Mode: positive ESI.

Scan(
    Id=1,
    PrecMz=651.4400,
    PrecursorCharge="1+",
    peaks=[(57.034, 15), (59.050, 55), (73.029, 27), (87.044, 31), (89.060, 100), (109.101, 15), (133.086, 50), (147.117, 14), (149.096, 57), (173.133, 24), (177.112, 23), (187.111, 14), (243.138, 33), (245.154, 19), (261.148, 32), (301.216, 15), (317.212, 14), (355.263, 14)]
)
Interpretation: Small ions: 149.096 C10H13O+, 89.060 C4H9O2+, 59.050 C3H7O+. Possible markers: 89.060 (polyethylene glycol unit). Retention time: 323 s.

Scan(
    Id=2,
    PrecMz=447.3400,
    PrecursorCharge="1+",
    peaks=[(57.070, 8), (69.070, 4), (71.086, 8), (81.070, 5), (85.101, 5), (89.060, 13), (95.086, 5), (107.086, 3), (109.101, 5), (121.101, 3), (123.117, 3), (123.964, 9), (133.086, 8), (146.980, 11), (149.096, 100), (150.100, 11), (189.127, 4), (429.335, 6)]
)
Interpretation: Small ions: 89.060 C4H9O2+, 71.086 C5H11+, 57.070 C4H9+. Retention time: 324 s.

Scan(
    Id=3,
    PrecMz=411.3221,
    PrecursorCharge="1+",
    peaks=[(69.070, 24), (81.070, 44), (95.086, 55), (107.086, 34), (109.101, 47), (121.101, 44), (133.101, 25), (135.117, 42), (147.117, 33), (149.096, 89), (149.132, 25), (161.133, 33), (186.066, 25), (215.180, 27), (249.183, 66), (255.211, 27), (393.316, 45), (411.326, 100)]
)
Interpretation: Small ions: 109.101 C8H13+, 95.086 C7H11+, 81.070 C6H9+. Retention time: 325 s.

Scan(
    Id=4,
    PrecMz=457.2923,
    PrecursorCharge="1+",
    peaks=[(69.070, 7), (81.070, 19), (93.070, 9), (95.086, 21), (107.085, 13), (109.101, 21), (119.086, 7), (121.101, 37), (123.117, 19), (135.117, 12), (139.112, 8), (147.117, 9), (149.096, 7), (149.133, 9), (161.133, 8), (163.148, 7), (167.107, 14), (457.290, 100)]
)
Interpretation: Small ions: 121.101 C9H13+, 109.101 C8H13+, 95.086 C7H11+. Candidate ion formulas, none certain: C28H41O5+ (score 0.24, explains 100%). Retention time: 325 s.

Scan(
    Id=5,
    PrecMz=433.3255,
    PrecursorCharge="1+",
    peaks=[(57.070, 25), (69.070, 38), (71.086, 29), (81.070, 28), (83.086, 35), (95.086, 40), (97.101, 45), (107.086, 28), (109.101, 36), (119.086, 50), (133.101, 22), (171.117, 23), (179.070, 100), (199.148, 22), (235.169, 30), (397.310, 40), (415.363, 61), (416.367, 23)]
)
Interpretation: Small ions: 119.086 C9H11+, 97.101 C7H13+, 95.086 C7H11+. Retention time: 326 s.

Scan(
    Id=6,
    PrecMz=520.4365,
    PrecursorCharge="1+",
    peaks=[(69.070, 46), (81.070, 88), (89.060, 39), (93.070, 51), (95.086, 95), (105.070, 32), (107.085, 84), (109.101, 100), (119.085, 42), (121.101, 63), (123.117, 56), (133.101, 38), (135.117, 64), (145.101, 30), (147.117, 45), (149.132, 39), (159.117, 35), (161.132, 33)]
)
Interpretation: Ion formula probably C32H58NO4+. A better scan would help confirm this. (p = 0.72). Retention time: 326 s.

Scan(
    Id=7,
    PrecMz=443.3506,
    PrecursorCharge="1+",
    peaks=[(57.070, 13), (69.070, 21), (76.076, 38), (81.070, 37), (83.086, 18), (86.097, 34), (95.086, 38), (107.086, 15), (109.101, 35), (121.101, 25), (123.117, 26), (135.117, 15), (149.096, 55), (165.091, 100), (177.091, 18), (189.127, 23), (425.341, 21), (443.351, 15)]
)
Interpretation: Losses from the precursor: H2O to 425.341. Small ions: 95.086 C7H11+, 81.070 C6H9+, 76.076 C3H10NO+. Candidate ion formulas, none certain: C24H47N2O5+ (score 0.70, explains 95%); C23H48N4O2P+ (score 0.17, explains 100%). If right, neutral C24H46N2O5, [M+H]+. Retention time: 327 s.

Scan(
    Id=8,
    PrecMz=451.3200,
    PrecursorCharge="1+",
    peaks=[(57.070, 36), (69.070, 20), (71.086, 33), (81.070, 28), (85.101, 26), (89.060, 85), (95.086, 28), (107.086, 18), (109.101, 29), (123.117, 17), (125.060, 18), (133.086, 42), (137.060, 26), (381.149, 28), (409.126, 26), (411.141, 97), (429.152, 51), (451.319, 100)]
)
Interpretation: Ion formula probably C30H43O3+. A better scan would help confirm this. (p = 0.87). Retention time: 328 s.

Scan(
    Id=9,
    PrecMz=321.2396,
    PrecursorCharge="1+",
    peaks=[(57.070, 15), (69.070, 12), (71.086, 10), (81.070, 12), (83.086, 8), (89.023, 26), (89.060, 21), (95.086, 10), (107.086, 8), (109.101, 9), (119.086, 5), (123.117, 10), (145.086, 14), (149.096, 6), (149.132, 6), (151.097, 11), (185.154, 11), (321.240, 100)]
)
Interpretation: Ion formula probably C18H34NaO3+. This ion alone may not settle the call. (p = 0.78). Retention time: 329 s.

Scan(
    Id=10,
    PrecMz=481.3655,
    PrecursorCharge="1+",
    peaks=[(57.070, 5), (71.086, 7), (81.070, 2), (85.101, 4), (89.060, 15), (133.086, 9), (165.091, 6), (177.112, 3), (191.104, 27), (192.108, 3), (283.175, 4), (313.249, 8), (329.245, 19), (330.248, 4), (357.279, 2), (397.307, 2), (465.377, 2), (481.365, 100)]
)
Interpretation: C30H50NaO3+; most likely C30H50O3 as [M+Na]+. No structure assigned. (p = 0.78). Retention time: 329 s.

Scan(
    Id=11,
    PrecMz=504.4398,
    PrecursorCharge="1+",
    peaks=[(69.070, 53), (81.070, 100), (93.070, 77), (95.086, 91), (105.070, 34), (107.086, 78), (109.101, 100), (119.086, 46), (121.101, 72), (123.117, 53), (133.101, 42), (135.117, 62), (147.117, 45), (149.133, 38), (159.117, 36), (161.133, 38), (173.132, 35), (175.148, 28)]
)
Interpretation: C32H58NO3+; most likely C32H54O3 as [M+NH4]+. No structure assigned. (p = 0.80). Retention time: 330 s.

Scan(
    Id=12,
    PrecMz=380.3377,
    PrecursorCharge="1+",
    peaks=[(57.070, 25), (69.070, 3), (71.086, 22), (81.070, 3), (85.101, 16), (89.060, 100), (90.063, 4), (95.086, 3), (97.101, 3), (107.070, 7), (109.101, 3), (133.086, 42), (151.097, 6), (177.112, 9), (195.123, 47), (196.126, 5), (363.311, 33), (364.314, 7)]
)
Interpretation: Losses from the precursor: NH3 to 363.311. [M+NH4]+ of C20H42O5; probably 3,6,9,12-Tetraoxatetracosan-1-ol, CCCCCCCCCCCCOCCOCCOCCOCCO or a near isomer. Class: Organooxygen compounds. (p = 0.78). Retention time: 330 s.
Chance of each structure for C20H42O5 [M+NH4]+: 0.78 3,6,9,12-Tetraoxatetracosan-1-ol, CCCCCCCCCCCCOCCOCCOCCOCCO; 0.05 2-[2-[2-[2-(5-methylundecoxy)ethoxy]ethoxy]ethoxy]ethanol, CCCCCCC(C)CCCCOCCOCCOCCOCCO; 0.17 other

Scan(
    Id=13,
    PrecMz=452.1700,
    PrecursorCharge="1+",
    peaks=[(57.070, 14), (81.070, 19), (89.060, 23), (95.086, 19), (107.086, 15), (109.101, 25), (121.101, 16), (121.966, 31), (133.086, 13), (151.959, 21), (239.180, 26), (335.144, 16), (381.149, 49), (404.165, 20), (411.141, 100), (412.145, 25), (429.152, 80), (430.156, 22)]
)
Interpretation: Small ions: 109.101 C8H13+, 95.086 C7H11+, 89.060 C4H9O2+. Possible markers: 89.060 (polyethylene glycol unit). Retention time: 331 s.

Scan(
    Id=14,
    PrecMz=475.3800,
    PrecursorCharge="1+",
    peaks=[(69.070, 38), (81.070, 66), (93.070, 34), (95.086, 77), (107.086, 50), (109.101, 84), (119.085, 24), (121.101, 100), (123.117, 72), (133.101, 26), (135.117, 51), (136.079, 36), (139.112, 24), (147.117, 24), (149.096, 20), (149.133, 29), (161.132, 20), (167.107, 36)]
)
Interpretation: C30H51O4+; most likely C30H50O4 as [M+H]+. No structure assigned. Class: Prenol lipids. (p = 0.78). Retention time: 331 s.

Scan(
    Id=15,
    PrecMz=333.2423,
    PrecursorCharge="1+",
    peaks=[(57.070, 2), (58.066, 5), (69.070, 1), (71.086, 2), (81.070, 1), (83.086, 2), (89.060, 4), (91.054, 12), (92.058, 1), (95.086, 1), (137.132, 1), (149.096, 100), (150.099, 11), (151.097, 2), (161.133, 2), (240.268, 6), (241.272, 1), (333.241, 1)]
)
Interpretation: Ion formula probably C21H33O3+. This spectrum alone may not be enough to confirm it. (p = 0.68). Retention time: 331 s.

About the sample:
Sample origin: Rattus norvegicus
Instrument: Q Exactive
Preparation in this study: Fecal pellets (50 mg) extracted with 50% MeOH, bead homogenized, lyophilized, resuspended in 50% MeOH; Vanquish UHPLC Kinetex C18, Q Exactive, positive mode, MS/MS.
Material: feces
Data set: ONR RatStudy
Repository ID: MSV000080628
